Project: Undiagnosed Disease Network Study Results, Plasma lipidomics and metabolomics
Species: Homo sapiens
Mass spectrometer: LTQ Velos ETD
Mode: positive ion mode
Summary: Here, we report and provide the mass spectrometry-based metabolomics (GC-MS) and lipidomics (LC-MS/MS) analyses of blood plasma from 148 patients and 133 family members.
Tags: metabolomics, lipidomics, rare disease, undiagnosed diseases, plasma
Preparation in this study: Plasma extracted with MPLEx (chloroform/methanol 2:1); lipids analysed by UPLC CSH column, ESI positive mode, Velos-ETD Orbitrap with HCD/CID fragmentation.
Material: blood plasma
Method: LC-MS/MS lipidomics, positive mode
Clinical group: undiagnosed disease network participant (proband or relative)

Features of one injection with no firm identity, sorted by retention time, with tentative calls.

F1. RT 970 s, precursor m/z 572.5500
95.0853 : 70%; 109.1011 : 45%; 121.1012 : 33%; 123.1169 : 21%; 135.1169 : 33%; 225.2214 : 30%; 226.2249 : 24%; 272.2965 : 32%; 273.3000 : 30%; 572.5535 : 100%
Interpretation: Low-mass fragments fit 135.1169 C10H15+, 123.1169 C9H15+, 121.1012 C9H13+, 109.1011 C8H13+, 95.0853 C7H11+. Formula: undetermined. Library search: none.

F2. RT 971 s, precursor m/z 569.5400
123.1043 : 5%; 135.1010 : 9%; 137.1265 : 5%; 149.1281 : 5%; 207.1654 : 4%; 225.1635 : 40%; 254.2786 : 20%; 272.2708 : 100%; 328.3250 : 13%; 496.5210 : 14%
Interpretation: Low-mass fragments fit 149.1281 C6H17N2O2+, 135.1010 C6H15O3+. Formula: undetermined. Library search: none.

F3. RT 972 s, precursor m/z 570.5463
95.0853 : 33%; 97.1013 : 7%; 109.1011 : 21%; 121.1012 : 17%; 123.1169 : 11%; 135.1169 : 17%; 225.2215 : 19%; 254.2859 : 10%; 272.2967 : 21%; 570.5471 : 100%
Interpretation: Low-mass fragments fit 135.1169 C10H15+, 123.1169 C9H15+, 121.1012 C9H13+, 109.1011 C8H13+, 97.1013 C7H13+, 95.0853 C7H11+. Formula: undetermined. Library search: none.
